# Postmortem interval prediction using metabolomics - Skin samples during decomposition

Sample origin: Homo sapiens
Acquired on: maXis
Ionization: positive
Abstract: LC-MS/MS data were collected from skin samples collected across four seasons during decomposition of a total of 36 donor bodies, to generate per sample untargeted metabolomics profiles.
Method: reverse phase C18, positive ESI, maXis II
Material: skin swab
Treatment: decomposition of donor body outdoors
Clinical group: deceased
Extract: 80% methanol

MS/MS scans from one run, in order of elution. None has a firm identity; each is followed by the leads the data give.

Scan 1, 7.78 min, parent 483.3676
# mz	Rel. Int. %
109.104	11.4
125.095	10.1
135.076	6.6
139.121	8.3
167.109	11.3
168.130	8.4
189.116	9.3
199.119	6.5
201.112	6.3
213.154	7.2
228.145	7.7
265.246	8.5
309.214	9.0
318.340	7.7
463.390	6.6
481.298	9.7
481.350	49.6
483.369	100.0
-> The ion is C28H51O6+. This ion alone may not settle the call.

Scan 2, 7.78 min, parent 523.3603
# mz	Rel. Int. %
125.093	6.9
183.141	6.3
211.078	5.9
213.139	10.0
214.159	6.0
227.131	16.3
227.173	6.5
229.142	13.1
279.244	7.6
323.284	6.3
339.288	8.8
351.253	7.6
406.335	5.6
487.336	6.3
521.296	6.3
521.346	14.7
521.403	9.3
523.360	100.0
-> The ion is C28H52NaO7+. This ion alone may not settle the call.

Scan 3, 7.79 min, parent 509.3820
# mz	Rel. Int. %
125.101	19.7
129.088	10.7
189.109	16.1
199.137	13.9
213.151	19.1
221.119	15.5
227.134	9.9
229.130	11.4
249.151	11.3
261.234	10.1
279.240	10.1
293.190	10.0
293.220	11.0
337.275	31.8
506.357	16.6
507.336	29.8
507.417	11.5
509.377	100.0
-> Not annotated.

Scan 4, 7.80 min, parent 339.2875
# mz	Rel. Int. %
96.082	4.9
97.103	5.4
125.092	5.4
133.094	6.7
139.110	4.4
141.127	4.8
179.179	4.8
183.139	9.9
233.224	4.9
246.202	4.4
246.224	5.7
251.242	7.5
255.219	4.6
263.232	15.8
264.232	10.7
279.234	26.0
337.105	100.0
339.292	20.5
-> The ion is C21H39O3+. This scan alone may not settle the call. Much of the strong signal is not assigned to this ion.

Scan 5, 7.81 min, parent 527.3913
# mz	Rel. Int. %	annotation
109.102	8.1	C8H13+
125.096	11.8	C8H13O+
171.103	11.7	C9H15O3+
189.093	9.9	C12H13O2+
189.114	19.2	C9H17O4+
227.129	78.5	C12H19O4+
228.130	12.3
245.140	100.0	C12H21O5+
246.148	18.1
251.052	10.1
323.299	9.1
325.126	15.6
339.288	66.1	C21H39O3+
340.295	8.2
509.382	35.6	C30H53O6+ loss of H2O
510.386	14.0
525.361	11.3
525.383	10.7
-> Best ion formula, uncertain: C30H55O7+.

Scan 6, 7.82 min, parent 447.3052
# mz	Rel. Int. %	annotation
167.064	5.5
209.113	2.2
259.019	1.9
273.189	1.6
275.196	1.8
303.130	1.8
303.228	100.0	C18H32NaO2+
304.230	18.8
305.235	4.2
315.089	2.3
343.344	1.9
389.158	2.3
409.315	1.8
444.329	1.6
445.231	18.8
445.306	2.5
445.365	3.1
447.310	39.8	precursor
-> Best ion formula, uncertain: C25H44NaO5+. (p = 0.64)

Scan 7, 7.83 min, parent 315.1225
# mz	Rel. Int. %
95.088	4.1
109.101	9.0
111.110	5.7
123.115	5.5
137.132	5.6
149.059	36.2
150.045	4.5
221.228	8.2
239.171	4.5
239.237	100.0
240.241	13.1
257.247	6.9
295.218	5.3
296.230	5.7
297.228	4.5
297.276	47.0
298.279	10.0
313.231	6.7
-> Best ion formula, uncertain: C18H19O5+. This scan alone may not settle the call. Much of the strong signal is not assigned to this ion.

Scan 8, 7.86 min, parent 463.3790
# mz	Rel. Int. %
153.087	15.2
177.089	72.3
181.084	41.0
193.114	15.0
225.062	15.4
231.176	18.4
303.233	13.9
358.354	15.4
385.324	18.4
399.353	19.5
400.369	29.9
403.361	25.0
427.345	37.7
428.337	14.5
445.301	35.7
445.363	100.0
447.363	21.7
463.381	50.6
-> Best ion formula, uncertain: C29H51O4+. This scan alone may not settle the call.

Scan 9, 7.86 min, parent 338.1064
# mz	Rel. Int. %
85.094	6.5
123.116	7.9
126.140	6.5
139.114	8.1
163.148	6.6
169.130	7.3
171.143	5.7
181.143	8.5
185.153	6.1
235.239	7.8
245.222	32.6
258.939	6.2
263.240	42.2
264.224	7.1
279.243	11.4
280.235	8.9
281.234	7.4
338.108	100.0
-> Low-mass fragments fit 139.114 C9H15O+.

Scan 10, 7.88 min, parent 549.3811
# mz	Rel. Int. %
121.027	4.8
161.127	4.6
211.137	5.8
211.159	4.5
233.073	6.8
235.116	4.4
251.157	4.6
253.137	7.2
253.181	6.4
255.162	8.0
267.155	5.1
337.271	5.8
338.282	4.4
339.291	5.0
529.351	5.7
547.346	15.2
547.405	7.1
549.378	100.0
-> The ion is C30H54NaO7+. This ion alone may not settle the call.

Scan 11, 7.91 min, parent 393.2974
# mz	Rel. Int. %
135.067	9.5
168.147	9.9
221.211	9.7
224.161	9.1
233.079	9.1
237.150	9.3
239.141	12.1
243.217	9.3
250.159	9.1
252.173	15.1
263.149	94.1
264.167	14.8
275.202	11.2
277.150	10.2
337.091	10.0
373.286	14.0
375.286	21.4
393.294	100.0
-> Mass differences fit H2O to 375.286.

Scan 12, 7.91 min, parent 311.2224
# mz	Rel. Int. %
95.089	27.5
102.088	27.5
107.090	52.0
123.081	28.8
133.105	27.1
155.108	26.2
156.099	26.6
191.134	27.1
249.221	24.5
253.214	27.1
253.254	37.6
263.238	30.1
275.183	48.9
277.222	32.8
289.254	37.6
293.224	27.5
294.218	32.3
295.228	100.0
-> Best ion formula, uncertain: C18H31O4+. This scan alone may not settle the call. Much of the strong signal is not assigned to this ion.

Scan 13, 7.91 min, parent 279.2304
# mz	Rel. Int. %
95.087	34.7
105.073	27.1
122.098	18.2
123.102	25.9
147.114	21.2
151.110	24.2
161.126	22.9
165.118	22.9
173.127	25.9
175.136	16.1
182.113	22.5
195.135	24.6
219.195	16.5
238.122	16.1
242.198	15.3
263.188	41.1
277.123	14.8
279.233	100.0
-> Best ion formula, uncertain: C18H31O2+. This scan alone may not settle the call. Much of the strong signal is not assigned to this ion.

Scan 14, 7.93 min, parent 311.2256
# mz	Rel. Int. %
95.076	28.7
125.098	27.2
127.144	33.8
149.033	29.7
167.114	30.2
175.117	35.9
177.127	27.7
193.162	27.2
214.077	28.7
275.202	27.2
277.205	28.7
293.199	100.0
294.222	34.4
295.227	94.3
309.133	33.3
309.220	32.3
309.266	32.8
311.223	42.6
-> Unassigned.

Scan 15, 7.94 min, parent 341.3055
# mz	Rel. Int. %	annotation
95.084	5.0	C7H11+
97.061	2.7
97.103	7.2
109.102	6.7	C8H13+
111.115	3.5
121.101	14.4	C9H13+
135.115	5.4
149.132	2.4
163.074	11.6
163.149	3.7
247.241	36.6	C18H31+ loss of C3H10O3
248.247	7.0
265.253	100.0	C18H33O+ loss of C3H8O2
266.255	18.0
283.266	6.8	C18H35O2+ loss of C3H6O
323.292	27.1	C21H39O2+ loss of H2O
324.298	4.8
341.306	54.1	precursor
-> Ion C21H41O3+, likely [M+H]+ of C21H40O3; structure open. Class: Fatty Acyls. (p = 0.93)

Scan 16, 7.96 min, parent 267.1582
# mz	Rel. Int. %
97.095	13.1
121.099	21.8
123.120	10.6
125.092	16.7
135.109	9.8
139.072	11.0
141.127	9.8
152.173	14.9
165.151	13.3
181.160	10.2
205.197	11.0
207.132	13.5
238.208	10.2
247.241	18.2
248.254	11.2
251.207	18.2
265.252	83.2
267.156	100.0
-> Best ion formula, uncertain: C15H23O4+. This scan alone may not settle the call. Much of the strong signal is not assigned to this ion.

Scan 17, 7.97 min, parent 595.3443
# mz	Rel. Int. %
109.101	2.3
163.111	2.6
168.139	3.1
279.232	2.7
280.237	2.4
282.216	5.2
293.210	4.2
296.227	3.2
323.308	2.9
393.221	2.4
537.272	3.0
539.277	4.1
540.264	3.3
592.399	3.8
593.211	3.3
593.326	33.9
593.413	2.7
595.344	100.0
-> Best ion formula, uncertain: C30H52NaO10+. This ion alone may not settle the call.

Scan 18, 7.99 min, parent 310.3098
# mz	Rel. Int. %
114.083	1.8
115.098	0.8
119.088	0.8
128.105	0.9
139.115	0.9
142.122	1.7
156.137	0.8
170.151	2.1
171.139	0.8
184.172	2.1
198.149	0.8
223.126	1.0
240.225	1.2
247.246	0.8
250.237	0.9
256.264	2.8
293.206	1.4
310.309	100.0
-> Best ion formula, uncertain: C20H40NO+.

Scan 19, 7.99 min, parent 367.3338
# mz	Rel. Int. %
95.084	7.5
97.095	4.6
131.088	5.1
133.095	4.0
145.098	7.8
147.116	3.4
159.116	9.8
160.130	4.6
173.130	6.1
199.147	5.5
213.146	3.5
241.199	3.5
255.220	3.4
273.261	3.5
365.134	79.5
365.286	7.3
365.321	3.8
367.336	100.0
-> Best ion formula, uncertain: C27H43+. This scan alone may not settle the call.

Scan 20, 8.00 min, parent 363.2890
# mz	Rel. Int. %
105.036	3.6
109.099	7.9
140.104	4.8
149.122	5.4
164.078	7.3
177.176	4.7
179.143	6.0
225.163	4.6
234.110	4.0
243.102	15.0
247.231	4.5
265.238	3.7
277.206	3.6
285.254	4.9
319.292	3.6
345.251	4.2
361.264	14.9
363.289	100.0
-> The ion is C21H40NaO3+. This ion alone may not settle the call.

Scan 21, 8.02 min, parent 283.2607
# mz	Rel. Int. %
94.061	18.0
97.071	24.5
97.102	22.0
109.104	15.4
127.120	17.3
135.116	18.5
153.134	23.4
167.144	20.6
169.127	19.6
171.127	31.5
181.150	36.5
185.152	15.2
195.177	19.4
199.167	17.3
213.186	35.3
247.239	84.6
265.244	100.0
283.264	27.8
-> Best ion formula, uncertain: C18H35O2+. This scan alone may not settle the call. Much of the strong signal is not assigned to this ion.

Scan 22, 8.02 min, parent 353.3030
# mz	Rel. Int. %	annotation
95.076	6.5
97.101	6.6	C7H13+
135.116	4.8	C10H15+
141.123	17.3
167.113	7.5
181.149	5.0
183.138	22.2	C11H19O2+
233.217	5.2
243.214	7.5
251.237	18.8	C17H31O+
261.217	6.7
279.233	100.0	C18H31O2+ loss of C4H10O
280.203	8.2
280.237	20.6
312.298	4.8
334.300	7.7
351.209	4.6
351.287	6.0
-> Best ion formula, uncertain: C22H41O3+. (p = 0.58)

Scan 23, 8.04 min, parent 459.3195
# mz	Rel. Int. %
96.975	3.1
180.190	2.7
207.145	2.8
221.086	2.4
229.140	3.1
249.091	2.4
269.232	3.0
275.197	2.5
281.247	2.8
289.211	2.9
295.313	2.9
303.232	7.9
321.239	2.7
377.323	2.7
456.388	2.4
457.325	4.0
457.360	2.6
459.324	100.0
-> Not annotated.

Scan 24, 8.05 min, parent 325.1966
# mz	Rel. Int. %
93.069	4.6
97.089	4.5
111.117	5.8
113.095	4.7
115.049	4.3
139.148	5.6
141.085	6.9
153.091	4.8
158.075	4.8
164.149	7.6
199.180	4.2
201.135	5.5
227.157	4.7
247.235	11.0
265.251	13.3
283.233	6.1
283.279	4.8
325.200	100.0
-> Low-mass fragments fit 139.148 C10H19+, 115.049 C4H7N2O2+, 111.117 C8H15+.

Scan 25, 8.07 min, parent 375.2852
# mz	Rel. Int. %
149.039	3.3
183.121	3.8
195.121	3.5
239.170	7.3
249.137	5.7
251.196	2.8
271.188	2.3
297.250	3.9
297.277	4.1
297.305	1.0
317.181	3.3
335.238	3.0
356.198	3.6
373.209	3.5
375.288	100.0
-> The ion is C22H40NaO3+. This ion alone may not settle the call.
